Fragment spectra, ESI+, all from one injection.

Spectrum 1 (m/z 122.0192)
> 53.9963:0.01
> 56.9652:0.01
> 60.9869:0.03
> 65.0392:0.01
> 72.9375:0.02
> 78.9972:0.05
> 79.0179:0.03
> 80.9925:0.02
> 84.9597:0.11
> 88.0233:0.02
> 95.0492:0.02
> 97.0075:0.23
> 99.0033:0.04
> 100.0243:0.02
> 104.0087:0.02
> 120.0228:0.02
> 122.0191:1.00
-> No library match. No formula scored well. Retention 28 s.

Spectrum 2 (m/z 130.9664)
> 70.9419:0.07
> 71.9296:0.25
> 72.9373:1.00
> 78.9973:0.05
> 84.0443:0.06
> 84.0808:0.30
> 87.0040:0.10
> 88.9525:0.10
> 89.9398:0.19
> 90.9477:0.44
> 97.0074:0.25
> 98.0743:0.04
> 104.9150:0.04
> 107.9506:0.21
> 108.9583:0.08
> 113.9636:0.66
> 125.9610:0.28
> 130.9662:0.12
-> Reads as inorganic or metal-containing ion. Estimated probability 0.80. Retention 82 s.

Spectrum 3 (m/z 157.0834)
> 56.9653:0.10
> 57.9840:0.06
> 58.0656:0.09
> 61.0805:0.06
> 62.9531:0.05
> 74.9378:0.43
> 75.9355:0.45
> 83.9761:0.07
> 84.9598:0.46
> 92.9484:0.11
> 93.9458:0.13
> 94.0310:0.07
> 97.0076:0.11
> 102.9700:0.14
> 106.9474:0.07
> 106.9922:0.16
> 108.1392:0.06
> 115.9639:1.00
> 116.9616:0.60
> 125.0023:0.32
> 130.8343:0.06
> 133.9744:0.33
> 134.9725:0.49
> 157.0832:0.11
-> Tentative composition C6H14NaO3+. This spectrum alone may not be enough to confirm it. Some main peaks are unassigned, so the spectrum may be mixed. Retention 23 s.

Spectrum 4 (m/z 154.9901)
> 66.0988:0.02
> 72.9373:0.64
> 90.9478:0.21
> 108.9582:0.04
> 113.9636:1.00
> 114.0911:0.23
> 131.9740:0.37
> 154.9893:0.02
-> Reads as inorganic or metal-containing ion. Estimated probability 0.80. Retention 64 s.

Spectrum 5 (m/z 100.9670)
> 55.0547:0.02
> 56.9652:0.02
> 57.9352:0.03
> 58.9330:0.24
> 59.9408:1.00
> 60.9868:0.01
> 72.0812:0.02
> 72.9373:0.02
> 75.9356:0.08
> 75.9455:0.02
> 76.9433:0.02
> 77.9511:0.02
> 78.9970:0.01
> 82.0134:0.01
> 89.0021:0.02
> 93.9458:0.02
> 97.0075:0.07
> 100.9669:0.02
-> Reads as inorganic or metal-containing ion. Estimated probability 0.80. Retention 19 s.

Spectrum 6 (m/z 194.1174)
> 58.0655:0.20 C3H8N+
> 59.0732:0.01
> 72.0977:0.01
> 72.8887:0.01
> 97.8820:0.01
> 107.0491:0.04 C7H7O+ (C4H9NO lost)
> 135.0438:0.71 C8H7O2+ (C3H9N lost)
> 136.0474:0.03
> 140.1575:0.01
> 194.1173:1.00 C11H16NO2+ precursor
-> Tentatively (4-carboxyphenyl)methyl-trimethylazanium, C[N+](C)(C)Cc1ccc(C(=O)O)cc1 or a related isomer (C11H16NO2, [M]+). Estimated probability 0.52. Retention 33 s.
Ranked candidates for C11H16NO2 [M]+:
- 0.35 (4-carboxyphenyl)methyl-trimethylazanium, C[N+](C)(C)Cc1ccc(C(=O)O)cc1
- 0.06 (3-carboxyphenyl)methyl-trimethylazanium, C[N+](C)(C)Cc1cccc(C(=O)O)c1
- 0.59 none of these

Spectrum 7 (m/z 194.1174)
> 58.0655:0.22 C3H8N+
> 59.0734:0.01
> 70.9549:0.01
> 107.0490:0.04 C7H7O+ (C4H9NO lost)
> 135.0439:0.68 C8H7O2+ (C3H9N lost)
> 136.0472:0.03
> 147.1187:0.01
> 194.1173:1.00 C11H16NO2+ precursor
-> Tentatively (4-carboxyphenyl)methyl-trimethylazanium, C[N+](C)(C)Cc1ccc(C(=O)O)cc1 or a related isomer (C11H16NO2, [M]+). Estimated probability 0.52. Retention 63 s.
Ranked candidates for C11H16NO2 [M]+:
- 0.35 (4-carboxyphenyl)methyl-trimethylazanium, C[N+](C)(C)Cc1ccc(C(=O)O)cc1
- 0.06 (3-carboxyphenyl)methyl-trimethylazanium, C[N+](C)(C)Cc1cccc(C(=O)O)c1
- 0.59 none of these

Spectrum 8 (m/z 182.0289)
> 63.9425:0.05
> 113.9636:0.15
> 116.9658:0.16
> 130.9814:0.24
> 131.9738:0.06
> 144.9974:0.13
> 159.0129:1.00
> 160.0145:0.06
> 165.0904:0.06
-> Reads as inorganic or metal-containing ion. This scan alone may not settle the call. Estimated probability 0.78. Retention 20 s.

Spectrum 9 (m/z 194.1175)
> 58.0656:0.23 C3H8N+
> 59.0734:0.01
> 107.0488:0.03 C7H7O+ (C4H9NO lost)
> 135.0439:0.68 C8H7O2+ (C3H9N lost)
> 136.0474:0.02
> 194.1173:1.00 C11H16NO2+ precursor
-> Tentatively (4-carboxyphenyl)methyl-trimethylazanium, C[N+](C)(C)Cc1ccc(C(=O)O)cc1 or a related isomer (C11H16NO2, [M]+). Estimated probability 0.52. Retention 93 s.
Ranked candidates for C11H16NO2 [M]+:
- 0.35 (4-carboxyphenyl)methyl-trimethylazanium, C[N+](C)(C)Cc1ccc(C(=O)O)cc1
- 0.06 (3-carboxyphenyl)methyl-trimethylazanium, C[N+](C)(C)Cc1cccc(C(=O)O)c1
- 0.59 none of these

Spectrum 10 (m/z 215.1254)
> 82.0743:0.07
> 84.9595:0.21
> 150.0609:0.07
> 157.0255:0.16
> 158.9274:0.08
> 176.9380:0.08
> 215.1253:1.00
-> Reads as inorganic or metal-containing ion. This scan alone may not settle the call. Estimated probability 0.78. Retention 113 s.

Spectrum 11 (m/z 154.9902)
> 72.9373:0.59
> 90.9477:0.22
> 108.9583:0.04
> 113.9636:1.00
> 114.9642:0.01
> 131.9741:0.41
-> Reads as inorganic or metal-containing ion. Estimated probability 0.80. Retention 94 s.

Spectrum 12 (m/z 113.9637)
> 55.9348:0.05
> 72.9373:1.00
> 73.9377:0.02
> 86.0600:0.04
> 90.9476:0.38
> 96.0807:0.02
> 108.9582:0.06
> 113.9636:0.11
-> Probably not a sample metabolite as such: iron adduct ion, FeC2H4NO+. Estimated probability 0.97. Retention 91 s.

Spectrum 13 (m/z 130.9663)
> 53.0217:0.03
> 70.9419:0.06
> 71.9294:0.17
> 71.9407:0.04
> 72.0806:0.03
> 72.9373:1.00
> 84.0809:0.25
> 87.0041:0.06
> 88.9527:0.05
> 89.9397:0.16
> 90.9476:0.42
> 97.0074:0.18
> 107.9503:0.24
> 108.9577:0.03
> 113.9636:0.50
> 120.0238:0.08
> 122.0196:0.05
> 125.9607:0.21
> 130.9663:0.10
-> Reads as inorganic or metal-containing ion. Estimated probability 0.80. Retention 51 s.

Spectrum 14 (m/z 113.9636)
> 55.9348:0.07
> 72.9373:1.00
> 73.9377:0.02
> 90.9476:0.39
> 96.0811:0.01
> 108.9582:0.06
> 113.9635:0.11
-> Probably not a sample metabolite as such: iron adduct ion, FeC2H4NO+. Estimated probability 0.97. Retention 45 s.

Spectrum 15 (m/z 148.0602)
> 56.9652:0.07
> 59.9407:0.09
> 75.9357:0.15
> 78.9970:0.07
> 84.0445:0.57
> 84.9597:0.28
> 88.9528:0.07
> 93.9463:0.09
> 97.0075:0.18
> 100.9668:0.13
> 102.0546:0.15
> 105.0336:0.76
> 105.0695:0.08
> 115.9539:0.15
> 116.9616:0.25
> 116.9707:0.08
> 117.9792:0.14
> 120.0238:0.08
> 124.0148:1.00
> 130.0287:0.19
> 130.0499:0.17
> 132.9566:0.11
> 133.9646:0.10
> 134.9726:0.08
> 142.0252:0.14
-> The ion is C5H10NO4+. Some main peaks are unassigned, so the spectrum may be mixed. Retention 18 s.

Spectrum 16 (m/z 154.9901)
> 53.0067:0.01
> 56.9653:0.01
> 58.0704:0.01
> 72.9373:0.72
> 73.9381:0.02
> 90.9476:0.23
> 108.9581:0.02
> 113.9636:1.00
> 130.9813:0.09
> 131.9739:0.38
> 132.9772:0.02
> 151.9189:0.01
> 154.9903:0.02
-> Reads as inorganic or metal-containing ion. Estimated probability 0.80. Retention 34 s.

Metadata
Mass spectrometer: Q Exactive
Study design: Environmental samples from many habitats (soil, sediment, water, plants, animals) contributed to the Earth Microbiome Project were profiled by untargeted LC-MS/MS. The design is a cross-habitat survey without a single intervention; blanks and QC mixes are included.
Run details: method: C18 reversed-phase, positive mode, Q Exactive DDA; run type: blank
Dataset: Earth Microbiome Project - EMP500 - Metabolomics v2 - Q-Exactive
